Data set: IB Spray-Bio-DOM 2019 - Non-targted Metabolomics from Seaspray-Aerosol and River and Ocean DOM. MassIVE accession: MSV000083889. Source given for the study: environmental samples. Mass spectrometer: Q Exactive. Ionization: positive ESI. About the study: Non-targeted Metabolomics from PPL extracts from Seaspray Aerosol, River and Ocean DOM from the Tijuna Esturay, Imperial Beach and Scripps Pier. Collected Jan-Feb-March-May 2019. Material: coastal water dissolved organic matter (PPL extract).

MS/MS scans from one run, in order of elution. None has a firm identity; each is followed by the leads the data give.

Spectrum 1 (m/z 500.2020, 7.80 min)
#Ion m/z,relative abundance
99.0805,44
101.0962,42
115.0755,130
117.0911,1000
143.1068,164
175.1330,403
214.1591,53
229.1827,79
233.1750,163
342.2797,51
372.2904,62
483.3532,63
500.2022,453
Small ions: 143.1068 C8H15O2+, 117.0911 C6H13O2+, 115.0755 C6H11O2+. Formula candidates: C21H36NNaO9P+ (score 0.14, explains 85%).

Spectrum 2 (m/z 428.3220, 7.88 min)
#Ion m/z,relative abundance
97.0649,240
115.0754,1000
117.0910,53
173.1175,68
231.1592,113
Ion C20H46NO8+, likely [M+NH4]+ of C20H42O8; structure open. (p = 0.78).
Annotated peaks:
  231.1592 C12H23O4+
  173.1175 C9H17O3+
  117.0910 C6H13O2+
  115.0754 C6H11O2+
  97.0649 C6H9O+

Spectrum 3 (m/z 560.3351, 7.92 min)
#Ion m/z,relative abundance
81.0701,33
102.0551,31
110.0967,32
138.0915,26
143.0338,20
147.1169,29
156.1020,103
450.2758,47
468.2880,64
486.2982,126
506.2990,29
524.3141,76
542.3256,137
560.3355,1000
Neutral losses: H2O to 542.3256, 2 H2O to 524.3141. Formula candidates: C28H51NO8P+ (score 0.86, explains 96%); C33H47NNaO5+ (score 0.10, explains 92%). If right, neutral C28H50NO8P, [M+H]+. Under C28H51NO8P+: fragments: 542.3256 C28H49NO7P+, 524.3141 C28H47NO6P+, 486.2982 C25H45NO6P+, 468.2880 C25H43NO5P+, 450.2758 C25H41NO4P+, 156.1020 C8H14NO2+, 147.1169 C11H15+, 143.0338 C6H7O4+, 138.0915 C8H12NO+, 110.0967 C7H12N+, 102.0551 C4H8NO2+, 81.0701 C6H9+.

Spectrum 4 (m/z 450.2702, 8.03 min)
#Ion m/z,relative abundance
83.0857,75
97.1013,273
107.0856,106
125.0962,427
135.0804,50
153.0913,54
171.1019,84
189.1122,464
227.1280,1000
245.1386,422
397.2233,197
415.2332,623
Ion formula probably C21H40NO9+.
Annotated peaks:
  415.2332 C21H35O8+ (H2O + NH3 lost)
  397.2233 C21H33O7+ (2 H2O + NH3 lost)
  245.1386 C12H21O5+
  227.1280 C12H19O4+
  189.1122 C9H17O4+
  171.1019 C9H15O3+
  153.0913 C9H13O2+
  135.0804 C9H11O+
  125.0962 C8H13O+
  107.0856 C8H11+
  97.1013 C7H13+
  83.0857 C6H11+

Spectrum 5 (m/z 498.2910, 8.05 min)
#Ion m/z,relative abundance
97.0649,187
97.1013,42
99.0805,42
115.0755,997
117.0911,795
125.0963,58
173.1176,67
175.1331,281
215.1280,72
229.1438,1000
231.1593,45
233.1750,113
Ion formula probably C22H44NO11+. (p = 0.79).
Annotated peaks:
  233.1750 C12H25O4+
  231.1593 C12H23O4+
  229.1438 C12H21O4+
  215.1280 C11H19O4+
  175.1331 C9H19O3+
  173.1176 C9H17O3+
  125.0963 C8H13O+
  117.0911 C6H13O2+
  115.0755 C6H11O2+
  99.0805 C6H11O+
  97.1013 C7H13+
  97.0649 C6H9O+

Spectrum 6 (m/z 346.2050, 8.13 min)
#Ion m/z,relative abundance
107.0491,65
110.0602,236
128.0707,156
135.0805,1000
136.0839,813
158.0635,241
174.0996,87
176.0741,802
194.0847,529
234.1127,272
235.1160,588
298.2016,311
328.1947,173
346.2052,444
Ion formula probably C17H32NO4S+. A better scan would help confirm this. (p = 0.85).
Annotated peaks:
  346.2052 C17H32NO4S+ precursor
  328.1947 C17H30NO3S+ (H2O lost)
  298.2016 C16H28NO4+ (CH4S lost)
  235.1160 C14H19OS+
  194.0847 C7H16NO3S+
  176.0741 C7H14NO2S+
  158.0635 C7H12NOS+
  135.0805 C9H11O+
  128.0707 C6H10NO2+
  110.0602 C6H8NO+
  107.0491 C7H7O+

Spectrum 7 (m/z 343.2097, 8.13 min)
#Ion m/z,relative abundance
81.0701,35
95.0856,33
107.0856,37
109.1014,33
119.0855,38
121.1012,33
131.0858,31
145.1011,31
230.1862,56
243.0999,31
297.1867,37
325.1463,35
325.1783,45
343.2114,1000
Ion C16H32NaO6+, likely [M+Na]+ of C16H32O6; structure open. This ion alone may not settle the call. (p = 0.92).
Annotated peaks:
  343.2114 C16H32NaO6+ precursor
  145.1011 C11H13+
  131.0858 C10H11+
  121.1012 C9H13+
  119.0855 C9H11+
  109.1014 C8H13+
  107.0856 C8H11+
  95.0856 C7H11+
  81.0701 C6H9+

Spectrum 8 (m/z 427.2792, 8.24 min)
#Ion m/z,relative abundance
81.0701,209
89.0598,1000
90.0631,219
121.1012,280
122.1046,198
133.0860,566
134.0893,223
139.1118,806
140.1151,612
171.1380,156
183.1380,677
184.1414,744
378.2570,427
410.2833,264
Small ions: 171.1380 C10H19O2+, 139.1118 C9H15O+, 133.0860 C6H13O3+, 121.1012 C9H13+, 89.0598 C4H9O2+, 81.0701 C6H9+.

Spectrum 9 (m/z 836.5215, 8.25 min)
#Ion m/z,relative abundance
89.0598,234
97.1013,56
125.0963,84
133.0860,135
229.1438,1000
Ion C38H78NO18+, likely [M+NH4]+ of C38H74O18; structure open. (p = 0.80).
Structure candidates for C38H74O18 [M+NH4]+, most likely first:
  0.14 COC(=O)CCCCCCCC(=O)OCCOCCOCCOCCOCCOCCOCCOCCOCCOCCOCCOCCOCCOCCO (in silico)
  0.04 O=C(O)CCCCCCCCC(=O)OCCOCCOCCOCCOCCOCCOCCOCCOCCOCCOCCOCCOCCOCCO (in silico)
  0.82 not listed
Annotated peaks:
  229.1438 C12H21O4+
  133.0860 C6H13O3+
  125.0963 C8H13O+
  97.1013 C7H13+
  89.0598 C4H9O2+

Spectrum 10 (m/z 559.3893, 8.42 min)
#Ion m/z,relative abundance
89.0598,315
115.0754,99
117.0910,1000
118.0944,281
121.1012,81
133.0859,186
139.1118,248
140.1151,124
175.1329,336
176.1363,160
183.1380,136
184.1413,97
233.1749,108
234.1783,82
Ion C26H56NO11+, likely [M+NH4]+ of C26H52O11; structure open. What was isolated is the M+1 isotope of that ion. (p = 0.87)

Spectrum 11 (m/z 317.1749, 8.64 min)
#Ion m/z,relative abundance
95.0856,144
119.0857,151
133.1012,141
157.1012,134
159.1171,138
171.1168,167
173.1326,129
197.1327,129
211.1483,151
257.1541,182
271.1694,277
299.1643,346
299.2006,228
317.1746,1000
Ion C19H25O4+, likely [M+H]+ of C19H24O4; structure open. (p = 0.74).
Annotated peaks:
  317.1746 C19H25O4+ precursor
  299.1643 C19H23O3+ (H2O lost)
  271.1694 C18H23O2+ (CH2O2 lost)
  257.1541 C17H21O2+ (C2H4O2 lost)
  211.1483 C16H19+
  197.1327 C15H17+
  173.1326 C13H17+
  171.1168 C13H15+
  159.1171 C12H15+
  157.1012 C12H13+
  133.1012 C10H13+
  119.0857 C9H11+
  95.0856 C7H11+

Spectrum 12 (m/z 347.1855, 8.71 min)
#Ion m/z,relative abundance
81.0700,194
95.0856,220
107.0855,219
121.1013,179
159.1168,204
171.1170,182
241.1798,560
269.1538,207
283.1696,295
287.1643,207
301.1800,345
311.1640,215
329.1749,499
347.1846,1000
The ion is C20H27O5+. (p = 1.00).
Annotated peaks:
  347.1846 C20H27O5+ precursor
  329.1749 C20H25O4+ (H2O lost)
  311.1640 C20H23O3+ (2 H2O lost)
  301.1800 C19H25O3+ (CH2O2 lost)
  287.1643 C18H23O3+ (C2H4O2 lost)
  283.1696 C19H23O2+ (CH2O2 + H2O lost)
  269.1538 C18H21O2+ (C2H6O3 lost)
  171.1170 C13H15+
  159.1168 C12H15+
  121.1013 C9H13+
  107.0855 C8H11+
  95.0856 C7H11+
  81.0700 C6H9+

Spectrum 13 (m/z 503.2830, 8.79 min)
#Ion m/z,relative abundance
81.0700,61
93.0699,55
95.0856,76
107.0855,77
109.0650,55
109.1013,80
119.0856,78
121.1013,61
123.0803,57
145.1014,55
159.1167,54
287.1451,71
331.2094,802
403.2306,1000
Small ions: 159.1167 C12H15+, 145.1014 C11H13+, 123.0803 C8H11O+, 121.1013 C9H13+, 119.0856 C9H11+, 109.1013 C8H13+, 109.0650 C7H9O+, 107.0855 C8H11+, 95.0856 C7H11+, 93.0699 C7H9+, 81.0700 C6H9+. Formula candidates: C29H43O5S+ (score 0.35, explains 96%); C23H44NaO10+ (score 0.12, explains 96%).

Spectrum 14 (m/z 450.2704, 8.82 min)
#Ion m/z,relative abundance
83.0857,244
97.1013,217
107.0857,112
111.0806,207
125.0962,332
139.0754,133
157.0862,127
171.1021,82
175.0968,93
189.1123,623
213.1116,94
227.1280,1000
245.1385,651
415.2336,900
Ion formula probably C21H40NO9+.
Annotated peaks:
  415.2336 C21H35O8+ (H2O + NH3 lost)
  245.1385 C12H21O5+
  227.1280 C12H19O4+
  213.1116 C11H17O4+
  189.1123 C9H17O4+
  175.0968 C8H15O4+
  171.1021 C9H15O3+
  157.0862 C8H13O3+
  139.0754 C8H11O2+
  125.0962 C8H13O+
  111.0806 C7H11O+
  107.0857 C8H11+
  97.1013 C7H13+
  83.0857 C6H11+

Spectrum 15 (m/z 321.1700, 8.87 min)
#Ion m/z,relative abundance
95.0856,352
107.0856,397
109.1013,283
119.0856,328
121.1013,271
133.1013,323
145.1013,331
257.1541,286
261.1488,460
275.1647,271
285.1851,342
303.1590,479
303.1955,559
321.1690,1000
Ion C18H25O5+, likely [M+H]+ of C18H24O5; structure open. (p = 0.85).
Annotated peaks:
  321.1690 C18H25O5+ precursor
  303.1590 C18H23O4+ (H2O lost)
  275.1647 C17H23O3+ (CH2O2 lost)
  261.1488 C16H21O3+ (C2H4O2 lost)
  257.1541 C17H21O2+ (CH2O2 + H2O lost)
  145.1013 C11H13+
  133.1013 C10H13+
  121.1013 C9H13+
  119.0856 C9H11+
  109.1013 C8H13+
  107.0856 C8H11+
  95.0856 C7H11+

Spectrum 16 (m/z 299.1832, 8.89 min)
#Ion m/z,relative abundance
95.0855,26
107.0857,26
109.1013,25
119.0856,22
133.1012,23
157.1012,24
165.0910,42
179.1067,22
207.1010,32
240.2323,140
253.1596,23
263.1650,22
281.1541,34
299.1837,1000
Ion C14H28NaO5+, likely [M+Na]+ of C14H28O5; structure open. Class: Fatty Acyls. This ion alone may not settle the call. (p = 0.93).
Annotated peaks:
  299.1837 C14H28NaO5+ precursor
  179.1067 C11H15O2+
  157.1012 C12H13+
  133.1012 C10H13+
  119.0856 C9H11+
  109.1013 C8H13+
  107.0857 C8H11+
  95.0855 C7H11+

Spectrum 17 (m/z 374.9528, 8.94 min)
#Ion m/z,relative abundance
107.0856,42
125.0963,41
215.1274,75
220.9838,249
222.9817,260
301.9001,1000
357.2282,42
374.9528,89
Formula candidates: C16H9BrClN2O2+ (score 0.15, explains 50%).

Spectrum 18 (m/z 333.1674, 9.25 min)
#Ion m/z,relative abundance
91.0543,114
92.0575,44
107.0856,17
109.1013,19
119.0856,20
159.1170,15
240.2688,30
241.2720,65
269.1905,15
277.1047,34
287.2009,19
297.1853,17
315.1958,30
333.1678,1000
Ion C17H26NaO5+, likely [M+Na]+ of C17H26O5; structure open. This ion alone may not settle the call. (p = 0.77).
Annotated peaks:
  333.1678 C17H26NaO5+ precursor
  277.1047 C13H18NaO5+ (C4H8 lost)
  159.1170 C12H15+
  119.0856 C9H11+
  109.1013 C8H13+
  107.0856 C8H11+
  91.0543 C7H7+

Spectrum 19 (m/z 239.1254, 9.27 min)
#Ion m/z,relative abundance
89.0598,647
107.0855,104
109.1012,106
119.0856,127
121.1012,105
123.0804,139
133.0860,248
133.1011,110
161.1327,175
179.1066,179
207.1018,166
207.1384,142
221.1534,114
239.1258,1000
Ion formula probably C11H20NaO4+. A better scan would help confirm this. (p = 0.86).
Annotated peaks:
  239.1258 C11H20NaO4+ precursor
  179.1066 C11H15O2+ (H5NaO2 lost)
  133.1011 C10H13+
  133.0860 C6H13O3+
  123.0804 C8H11O+
  121.1012 C9H13+
  119.0856 C9H11+
  109.1012 C8H13+
  107.0855 C8H11+
  89.0598 C4H9O2+

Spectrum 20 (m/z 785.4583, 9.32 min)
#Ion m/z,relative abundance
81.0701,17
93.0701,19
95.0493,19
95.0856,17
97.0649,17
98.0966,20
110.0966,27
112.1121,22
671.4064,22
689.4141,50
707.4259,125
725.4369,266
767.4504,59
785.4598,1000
Neutral losses: C2H4O2 to 725.4369. Small ions: 112.1121 C7H14N+, 110.0966 C7H12N+, 98.0966 C6H12N+, 97.0649 C6H9O+, 95.0856 C7H11+, 95.0493 C6H7O+, 93.0701 C7H9+, 81.0701 C6H9+.

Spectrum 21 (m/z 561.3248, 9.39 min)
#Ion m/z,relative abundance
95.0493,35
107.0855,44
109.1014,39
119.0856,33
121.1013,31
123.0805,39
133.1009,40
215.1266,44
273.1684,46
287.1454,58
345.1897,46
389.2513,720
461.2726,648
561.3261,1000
Small ions: 133.1009 C10H13+, 123.0805 C8H11O+, 109.1014 C8H13+, 107.0855 C8H11+.

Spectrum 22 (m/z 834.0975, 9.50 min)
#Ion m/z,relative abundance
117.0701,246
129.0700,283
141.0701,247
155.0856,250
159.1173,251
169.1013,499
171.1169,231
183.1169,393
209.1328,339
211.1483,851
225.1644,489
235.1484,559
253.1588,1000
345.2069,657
Small ions: 171.1169 C13H15+, 169.1013 C13H13+, 159.1173 C12H15+, 155.0856 C12H11+, 141.0701 C11H9+, 129.0700 C10H9+, 117.0701 C9H9+.

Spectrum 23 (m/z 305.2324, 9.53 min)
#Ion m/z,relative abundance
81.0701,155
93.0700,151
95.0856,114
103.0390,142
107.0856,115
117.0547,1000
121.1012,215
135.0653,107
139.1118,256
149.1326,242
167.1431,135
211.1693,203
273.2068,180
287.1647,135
Ion C16H33O5+, likely [M+H]+ of C16H32O5; structure open. (p = 0.89).
Annotated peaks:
  273.2068 C15H29O4+ (CH4O lost)
  211.1693 C13H23O2+ (C3H10O3 lost)
  167.1431 C11H19O+
  149.1326 C11H17+
  139.1118 C9H15O+
  135.0653 C5H11O4+
  121.1012 C9H13+
  117.0547 C5H9O3+
  107.0856 C8H11+
  103.0390 C4H7O3+
  95.0856 C7H11+
  93.0700 C7H9+
  81.0701 C6H9+

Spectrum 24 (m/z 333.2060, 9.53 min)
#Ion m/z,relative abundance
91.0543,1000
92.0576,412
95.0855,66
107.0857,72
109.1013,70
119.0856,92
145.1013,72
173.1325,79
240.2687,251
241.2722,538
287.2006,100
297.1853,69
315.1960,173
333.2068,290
Ion C20H29O4+, likely [M+H]+ of C20H28O4; structure open. (p = 0.85).
Annotated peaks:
  333.2068 C20H29O4+ precursor
  315.1960 C20H27O3+ (H2O lost)
  297.1853 C20H25O2+ (2 H2O lost)
  287.2006 C19H27O2+ (CH2O2 lost)
  173.1325 C13H17+
  145.1013 C11H13+
  119.0856 C9H11+
  109.1013 C8H13+
  107.0857 C8H11+
  95.0855 C7H11+
  91.0543 C7H7+

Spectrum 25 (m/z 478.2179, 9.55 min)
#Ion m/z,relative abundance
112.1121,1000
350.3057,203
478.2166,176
Small ions: 112.1121 C7H14N+. Formula candidates: C19H38NNaO9P+ (score 0.24, explains 82%).

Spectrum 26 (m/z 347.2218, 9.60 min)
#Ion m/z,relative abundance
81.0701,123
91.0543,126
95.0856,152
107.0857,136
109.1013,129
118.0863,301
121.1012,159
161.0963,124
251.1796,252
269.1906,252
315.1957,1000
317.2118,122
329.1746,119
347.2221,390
Ion C21H31O4+, likely [M+H]+ of C21H30O4; structure open. (p = 0.87).
Annotated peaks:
  347.2221 C21H31O4+ precursor
  317.2118 C20H29O3+ (CH2O lost)
  315.1957 C20H27O3+ (CH4O lost)
  269.1906 C19H25O+ (C2H6O3 lost)
  251.1796 C19H23+ (C2H8O4 lost)
  161.0963 C11H13O+
  121.1012 C9H13+
  109.1013 C8H13+
  107.0857 C8H11+
  95.0856 C7H11+
  91.0543 C7H7+
  81.0701 C6H9+

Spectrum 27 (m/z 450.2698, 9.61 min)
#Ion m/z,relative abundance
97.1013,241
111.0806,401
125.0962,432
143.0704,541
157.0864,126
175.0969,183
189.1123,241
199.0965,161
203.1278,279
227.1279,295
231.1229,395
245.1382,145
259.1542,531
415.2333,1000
Ion formula probably C21H40NO9+.
Annotated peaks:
  415.2333 C21H35O8+ (H2O + NH3 lost)
  259.1542 C13H23O5+
  245.1382 C12H21O5+
  231.1229 C11H19O5+
  227.1279 C12H19O4+
  203.1278 C10H19O4+
  199.0965 C10H15O4+
  189.1123 C9H17O4+
  175.0969 C8H15O4+
  157.0864 C8H13O3+
  143.0704 C7H11O3+
  125.0962 C8H13O+
  111.0806 C7H11O+
  97.1013 C7H13+

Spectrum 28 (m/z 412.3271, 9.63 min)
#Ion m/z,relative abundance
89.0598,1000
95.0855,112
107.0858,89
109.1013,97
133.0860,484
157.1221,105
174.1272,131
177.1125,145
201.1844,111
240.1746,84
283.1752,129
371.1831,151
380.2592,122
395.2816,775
Ion C20H46NO7+, likely [M+NH4]+ of C20H42O7; structure open. Class: Organooxygen compounds. A better scan would help confirm this. (p = 0.92).
Structure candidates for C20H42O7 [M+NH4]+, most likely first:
  0.39 CCCCCCCCOCCOCCOCCOCCOCCOCCO
  0.03 CCCCC(CC)COCCOCCOCCOCCOCCOCCO
  0.58 not listed
Annotated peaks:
  283.1752 C12H27O7+
  201.1844 C12H25O2+
  177.1125 C8H17O4+
  174.1272 C12H16N+
  157.1221 C9H17O2+
  133.0860 C6H13O3+
  109.1013 C8H13+
  107.0858 C8H11+
  95.0855 C7H11+
  89.0598 C4H9O2+

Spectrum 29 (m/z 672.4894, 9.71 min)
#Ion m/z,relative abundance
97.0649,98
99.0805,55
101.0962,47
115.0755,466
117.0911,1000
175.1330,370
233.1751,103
Ion C33H70NO12+, likely [M+NH4]+ of C33H66O12; structure open. (p = 0.85).
Structure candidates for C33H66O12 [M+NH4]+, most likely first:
  0.13 CC(O)COC(C)COC(C)COC(C)COC(C)COC(C)COC(C)COC(C)COC(C)COC(C)COCC1CO1 (in silico)
  0.87 not listed
Annotated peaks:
  233.1751 C12H25O4+
  175.1330 C9H19O3+
  117.0911 C6H13O2+
  115.0755 C6H11O2+
  101.0962 C6H13O+
  99.0805 C6H11O+
  97.0649 C6H9O+
